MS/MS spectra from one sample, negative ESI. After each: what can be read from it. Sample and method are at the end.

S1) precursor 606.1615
**Dominant [> 25 %]** 125.0244 [C6H5O3-] 137.0244 [C7H5O3-] 161.0245 [C9H5O3-] 289.0717 [C15H13O6-] 419.0769 [C23H15O8-] 437.0870
**Intermediate [5–25 %]** 83.0140 [C4H3O2-] 93.0346 [C6H5O-] 97.0296 [C5H5O2-] 109.0296 [C6H5O2-] 123.0453 [C7H7O2-] 135.0453 [C8H7O2-] 149.0244 [C8H5O3-] 151.0398 [C8H7O3-] 163.0399 [C9H7O3-] 175.0399 [C10H7O3-] 179.0346 [C9H7O4-] 187.0401 [C11H7O3-] 203.0715 [C12H11O3-] 205.0499 243.0293 [C13H7O5-] 245.0817 [C14H13O4-] 257.0453 [C14H9O5-] 267.0300 287.0558 [C15H11O6-] 299.0563 [C16H11O6-] 451.1040 [C24H19O9-] 589.1367 [C31H25O12- (NH3 lost)]
Call: Tentative composition C31H28NO12-. (p = 0.51). Energy setting: 27.5.

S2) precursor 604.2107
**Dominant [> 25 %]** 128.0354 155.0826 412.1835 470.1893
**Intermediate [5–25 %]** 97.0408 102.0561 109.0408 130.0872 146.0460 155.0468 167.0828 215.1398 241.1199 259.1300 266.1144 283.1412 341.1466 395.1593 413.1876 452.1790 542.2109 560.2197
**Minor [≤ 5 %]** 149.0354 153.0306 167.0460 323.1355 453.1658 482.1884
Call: Small ions: 167.0828 C8H11N2O2-, 155.0826 C7H11N2O2-, 155.0468 C6H7N2O3-, 146.0460 C5H8NO4-, 130.0872 C6H12NO2-, 128.0354 C5H6NO3-, 109.0408 C5H5N2O-, 102.0561 C4H8NO2-, 97.0408 C4H5N2O-. Formula: undetermined. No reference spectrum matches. Energy setting: 27.5.

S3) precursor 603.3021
**Dominant [> 25 %]** 143.1078 [C8H15O2-] 197.1183 [C11H17O3-] 603.3024 [precursor]
**Intermediate [5–25 %]** 59.0138 [C2H3O2-] 71.0139 [C3H3O2-] 101.0244 [C4H5O3-] 179.1076 [C11H15O2-]
**Minor [≤ 5 %]** 61.9882 69.0346 [C4H5O-] 73.0294 89.0245 125.0970 151.1128 161.0969 [C11H13O-] 198.1210 235.1696 241.1086 253.0927
Call: Tentative composition C29H47O13-. (p = 0.81). Energy setting: 27.5.

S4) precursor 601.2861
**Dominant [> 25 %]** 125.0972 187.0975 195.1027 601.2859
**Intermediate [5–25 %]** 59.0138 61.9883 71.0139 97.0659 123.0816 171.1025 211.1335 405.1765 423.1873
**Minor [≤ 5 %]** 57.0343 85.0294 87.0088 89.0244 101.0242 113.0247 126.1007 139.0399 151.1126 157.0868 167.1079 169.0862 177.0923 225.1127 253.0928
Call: Small ions: 171.1025 C9H15O3-, 125.0972 C8H13O-, 123.0816 C8H11O-, 101.0242 C4H5O3-, 97.0659 C6H9O-, 71.0139 C3H3O2-, 59.0138 C2H3O2-, 57.0343 C3H5O-. Formula: undetermined. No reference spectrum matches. Energy setting: 27.5.

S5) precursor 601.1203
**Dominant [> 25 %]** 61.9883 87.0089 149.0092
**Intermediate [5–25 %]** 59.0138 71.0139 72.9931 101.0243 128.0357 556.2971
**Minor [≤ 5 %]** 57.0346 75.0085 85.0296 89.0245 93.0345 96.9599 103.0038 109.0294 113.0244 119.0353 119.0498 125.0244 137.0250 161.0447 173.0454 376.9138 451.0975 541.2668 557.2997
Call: Small ions: 128.0357 C5H6NO3-, 101.0243 C4H5O3-, 87.0089 C3H3O3-, 72.9931 C2HO3-, 71.0139 C3H3O2-, 59.0138 C2H3O2-. Formula: undetermined. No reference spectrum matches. Energy setting: 27.5.

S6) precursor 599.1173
**Dominant [> 25 %]** 293.0455 [C17H9O5-] 413.0875 [C21H17O9-] 563.1407 [C26H27O14- (HCl lost)]
**Intermediate [5–25 %]** 59.0140 [C2H3O2-] 117.0347 [C8H5O-] 175.0041 294.0493 311.0566 [C17H11O6-] 564.1449
**Minor [≤ 5 %]** 71.0138 [C3H3O2-] 173.0245 281.0449 283.0621 414.0890
Call: Tentatively O=c1cc(-c2ccc(O)cc2)oc2c(C3OC(CO)C(O)C(O)C3OC3OCC(O)C(O)C3O)c(O)cc(O)c12 or a related isomer (C26H28O14, [M+Cl]-). (p = 0.51). Energy setting: 27.5.
Chance of each structure for C26H28O14 [M+Cl]-: O=c1cc(-c2ccc(O)cc2)oc2c(C3OC(CO)C(O)C(O)C3OC3OC(CO)C(O)C3O)c(O)cc(O)c12: 28%; O=c1cc(-c2ccc(O)cc2)oc2c(C3OC(CO)C(O)C(O)C3OC3OCC(O)C(O)C3O)c(O)cc(O)c12: 14%; Isovitexin 2''-O-arabinoside, O=c1cc(-c2ccc(O)cc2)oc2cc(O)c(C3OC(CO)C(O)C(O)C3OC3OCC(O)C(O)C3O)c(O)c12: 5%; O=c1cc(-c2ccc(O)cc2)oc2cc(O)c(C3OC(CO)C(O)C(O)C3OC3COC(O)C(O)C3O)c(O)c12: 3%; something else: 50%

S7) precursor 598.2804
**Dominant [> 25 %]** 128.0354 [C5H6NO3-] 143.0462 [C5H7N2O3-] 272.0887 [C10H14N3O6-] 306.0764 [C10H16N3O6S-]
**Intermediate [5–25 %]** 58.0298 [C2H4NO-] 74.0248 [C2H4NO2-] 86.0247 [C3H4NO2-] 99.0564 [C4H7N2O-] 146.0460 [C5H8NO4-] 160.0074 [C5H6NO3S-] 177.0335 179.0461 [C8H7N2O3-] 210.0883 [C9H12N3O3-] 254.0781 [C10H12N3O5-] 288.0661 598.2808 [precursor]
**Minor [≤ 5 %]** 61.9882 87.0564 102.0561 127.0514 135.0565 [C7H7N2O-] 141.0672 145.0619 153.0670 166.0991 167.0464 [C7H7N2O3-] 167.0825 307.0795
Call: C28H44N3O9S-; most likely C28H45N3O9S as [M-H]-. No structure assigned. (p = 0.71). Energy setting: 27.5.

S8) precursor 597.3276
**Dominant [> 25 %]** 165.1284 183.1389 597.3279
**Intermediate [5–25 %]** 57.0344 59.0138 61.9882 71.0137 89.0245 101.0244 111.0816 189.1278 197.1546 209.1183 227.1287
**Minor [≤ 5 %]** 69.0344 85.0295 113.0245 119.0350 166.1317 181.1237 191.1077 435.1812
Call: Ranked ion formulas (unconfirmed): C31H49O11- 0.89. If C31H49O11-: fragment formulas: 227.1287 C12H19O4-, 209.1183 C12H17O3-, 197.1546 C12H21O2-, 189.1278 C13H17O-, 183.1389 C11H19O2-, 165.1284 C11H17O-, 111.0816 C7H11O-, 101.0244 C4H5O3-, 89.0245 C3H5O3-, 71.0137 C3H3O2-, 59.0138 C2H3O2-, 57.0344 C3H5O-. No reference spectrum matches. Energy setting: 27.5.

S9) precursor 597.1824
**Dominant [> 25 %]** 167.0349 [C8H7O4-] 191.0350 [C10H7O4-] 209.0454 [C10H9O5-] 297.0765 [C17H13O5-] 315.0874 [C17H15O6-] 357.0978 [C19H17O7-] 387.1083 [C20H19O8-] 417.1188 [C21H21O9-] 477.1404 [C23H25O11-]
**Intermediate [5–25 %]** 81.0346 [C5H5O-] 83.0138 [C4H3O2-] 93.0346 [C6H5O-] 119.0501 [C8H7O-] 123.0453 [C7H7O2-] 125.0245 [C6H5O3-] 137.0245 [C7H5O3-] 139.0401 [C7H7O3-] 149.0244 [C8H5O3-] 165.0557 [C9H9O3-] 179.0351 [C9H7O4-] 189.0557 [C11H9O3-] 239.0557 [C11H11O6-] 273.0769 [C15H13O5-] 327.0861 345.0975 [C18H17O7-] 435.1291 [C21H23O10-] 459.1301 [C23H23O10-] 597.1794 [precursor]
Call: [M-H]- of C27H34O15; best candidate, uncertain: Phloretin + C-Hex, C-Hex, O=C(CCc1ccc(O)cc1)c1c(O)c(C2OC(CO)C(O)C(O)C2O)c(O)c(C2OC(CO)C(O)C(O)C2O)c1O. (p = 0.52). Energy setting: 27.5.
Chance of each structure for C27H34O15 [M-H]-: Phloretin + C-Hex, C-Hex, O=C(CCc1ccc(O)cc1)c1c(O)c(C2OC(CO)C(O)C(O)C2O)c(O)c(C2OC(CO)C(O)C(O)C2O)c1O: 52%; something else: 48%

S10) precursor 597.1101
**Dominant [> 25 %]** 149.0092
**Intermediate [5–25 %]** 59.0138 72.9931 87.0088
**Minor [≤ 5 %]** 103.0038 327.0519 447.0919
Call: Small ions: 87.0088 C3H3O3-, 72.9931 C2HO3-, 59.0138 C2H3O2-. Formula: undetermined. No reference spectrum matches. Energy setting: 27.5.

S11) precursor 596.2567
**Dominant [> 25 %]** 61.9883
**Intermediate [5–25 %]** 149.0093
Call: Ranked ion formulas (unconfirmed): C25H42NO15- 0.82; C26H46NO10S2- 0.14. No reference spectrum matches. Energy setting: 27.5.

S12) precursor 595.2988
**Dominant [> 25 %]** 59.0138 [C2H3O2-] 71.0138 [C3H3O2-] 101.0244 [C4H5O3-] 535.2757 [C25H43O12- (C2H4O2 lost)]
**Intermediate [5–25 %]** 61.9883 72.9931 [C2HO3-] 73.0294 [C3H5O2-] 75.0087 [C2H3O3-] 83.0138 [C4H3O2-] 85.0295 [C4H5O2-] 87.0089 [C3H3O3-] 89.0245 [C3H5O3-] 99.0089 [C4H3O3-] 113.0245 [C5H5O3-] 125.0246 [C6H5O3-] 161.0455 [C6H9O5-] 163.0610 [C6H11O5-] 285.0385 286.0422 389.2182 [C19H33O8-] 536.2802 551.3059 595.2913 [precursor]
**Minor [≤ 5 %]** 88.9880 197.1179 227.1656 [C13H23O3-] 284.0322 287.0459
Call: Tentative composition C27H47O14-. (p = 0.81). Energy setting: 27.5.

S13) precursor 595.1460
**Dominant [> 25 %]** 59.0138 [C2H3O2-] 61.9883 71.0138 [C3H3O2-] 337.0716 [C19H13O6-] 367.0817 535.2731 595.1454 [precursor]
**Intermediate [5–25 %]** 72.9931 [C2HO3-] 73.0295 [C3H5O2-] 85.0296 [C4H5O2-] 89.0245 [C3H5O3-] 93.0347 [C6H5O-] 101.0244 [C4H5O3-] 113.0244 [C5H5O3-] 117.0346 [C8H5O-] 125.0246 [C6H5O3-] 283.0616 [C16H11O5-] 295.0610 [C17H11O5-] 307.0609 [C18H11O5-] 309.0768 [C18H13O5-] 311.0564 [C17H11O6-] 345.2292 349.0720 [C20H13O6-] 389.2187 431.1122 457.1129 475.1027 551.3074
Call: Composition C30H27O13-; not identified further. (p = 0.99). Energy setting: 27.5.

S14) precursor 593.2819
**Dominant [> 25 %]** 59.0138 [C2H3O2-] 71.0139 [C3H3O2-] 89.0245 [C3H5O3-] 101.0246 [C4H5O3-] 293.0457 [C17H9O5-] 413.0876 533.2608 [C25H41O12- (C2H4O2 lost)]
**Intermediate [5–25 %]** 73.0294 [C3H5O2-] 83.0138 [C4H3O2-] 85.0294 [C4H5O2-] 103.0404 [C4H7O3-] 113.0245 [C5H5O3-] 117.0346 [C8H5O-] 119.0348 [C4H7O4-] 125.0244 [C6H5O3-] 163.0616 [C6H11O5-] 175.0035 205.0727 [C8H13O6-] 283.0616 [C16H11O5-] 294.0487 309.0414 [C17H9O6-] 311.0565 [C17H11O6-] 327.0501 353.0676 357.0634 387.2020 [C19H31O8-] 431.0972 473.1100
Call: Tentative composition C27H45O14-. (p = 0.83). Energy setting: 27.5.

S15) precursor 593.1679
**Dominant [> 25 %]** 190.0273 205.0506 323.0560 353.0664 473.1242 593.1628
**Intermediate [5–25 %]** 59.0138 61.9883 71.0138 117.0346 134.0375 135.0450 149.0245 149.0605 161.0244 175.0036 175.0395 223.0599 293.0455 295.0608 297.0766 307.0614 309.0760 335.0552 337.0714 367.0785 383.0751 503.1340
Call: Small ions: 71.0138 C3H3O2-, 59.0138 C2H3O2-. Ranked ion formulas (unconfirmed): C32H25N4O8- 0.09. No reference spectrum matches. Energy setting: 27.5.

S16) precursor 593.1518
**Dominant [> 25 %]** 227.0351 [C13H7O4-] 255.0300 284.0328 [C15H8O6-•] 285.0405 [C15H9O6-] 593.1511 [precursor]
**Intermediate [5–25 %]** 59.0138 [C2H3O2-] 229.0506 [C13H9O4-] 256.0361 257.0452 [C14H9O5-] 533.2621
**Minor [≤ 5 %]** 71.0139 [C3H3O2-] 89.0247 93.0347 101.0246 [C4H5O3-] 107.0141 151.0040 163.0036 185.0613 187.0394 211.0402 213.0569 239.0347 286.0437 293.0467 [C17H9O5-] 353.0682 413.0882
Call: Tentatively kaempferol-3-O-rutinoside, CC1OC(OCC2OC(Oc3c(-c4ccc(O)cc4)oc4cc(O)cc(O)c4c3=O)C(O)C(O)C2O)C(O)C(O)C1O or a related isomer (C27H30O15, [M-H]-). Class: Flavonoids. (p = 0.66). Energy setting: 27.5.
Chance of each structure for C27H30O15 [M-H]-: kaempferol-3-O-rutinoside, CC1OC(OCC2OC(Oc3c(-c4ccc(O)cc4)oc4cc(O)cc(O)c4c3=O)C(O)C(O)C2O)C(O)C(O)C1O: 66%; Kaempferol-3-O-glucoside-3''-rhamnoside, CC1OC(OC2C(O)C(CO)OC(Oc3c(-c4ccc(O)cc4)oc4cc(O)cc(O)c4c3=O)C2O)C(O)C(O)C1O: 3%; Kaempferol-7-O-neohesperidoside, CC1OC(OC2C(Oc3c(-c4ccc(O)cc4)oc4cc(O)cc(O)c4c3=O)OC(CO)C(O)C2O)C(O)C(O)C1O: 3%; something else: 28%

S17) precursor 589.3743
**Dominant [> 25 %]** 59.0138 [C2H3O2-] 87.0089 [C3H3O3-] 103.0038 [C3H3O4-] 112.9881 [C4HO4-] 589.3746 [precursor]
**Intermediate [5–25 %]** 72.9930 [C2HO3-] 130.9987 [C4H3O5-]
**Minor [≤ 5 %]** 58.0058 61.9884 102.1292 112.8542 165.0552 376.0016 399.3245
Call: C34H53O8-; most likely C34H54O8 as [M-H]-. No structure assigned. (p = 0.89). Energy setting: 27.5.

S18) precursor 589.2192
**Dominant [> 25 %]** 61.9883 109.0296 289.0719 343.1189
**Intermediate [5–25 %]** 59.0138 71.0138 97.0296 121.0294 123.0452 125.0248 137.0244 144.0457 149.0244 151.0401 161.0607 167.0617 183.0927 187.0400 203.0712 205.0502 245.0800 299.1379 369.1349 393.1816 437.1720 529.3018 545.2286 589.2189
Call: Ranked ion formulas (unconfirmed): C32H33N2O9- 0.62. If C32H33N2O9-: main product ions: 545.2286 C31H33N2O7-, 437.1720 C24H25N2O6-, 393.1816 C23H25N2O4-, 369.1349 C21H21O6-, 343.1189 C19H19O6-, 289.0719 C15H13O6-, 205.0502 C11H9O4-, 203.0712 C12H11O3-, 187.0400 C11H7O3-, 183.0927 C12H11N2-, 167.0617 C11H7N2-, 161.0607 C10H9O2-, 151.0401 C8H7O3-, 149.0244 C8H5O3-, 144.0457 C9H6NO-, 137.0244 C7H5O3-, 125.0248 C6H5O3-, 123.0452 C7H7O2-, 121.0294 C7H5O2-, 109.0296 C6H5O2-, 97.0296 C5H5O2-, 71.0138 C3H3O2-, 59.0138 C2H3O2-. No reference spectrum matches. Energy setting: 27.5.

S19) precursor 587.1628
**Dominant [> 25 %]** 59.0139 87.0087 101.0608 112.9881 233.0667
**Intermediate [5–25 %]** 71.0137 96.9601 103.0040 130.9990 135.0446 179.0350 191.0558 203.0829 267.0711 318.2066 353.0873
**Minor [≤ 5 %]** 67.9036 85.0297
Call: Small ions: 103.0040 C3H3O4-, 101.0608 C5H9O2-, 87.0087 C3H3O3-, 71.0137 C3H3O2-, 59.0139 C2H3O2-. Formula: undetermined. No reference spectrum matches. Energy setting: 27.5.

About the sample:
Study organism: Tamarindus indica
Acquired on: Q Exactive
Data set: Reference metabolome of Tamarindus indica, several tissues, redundant spectra removed
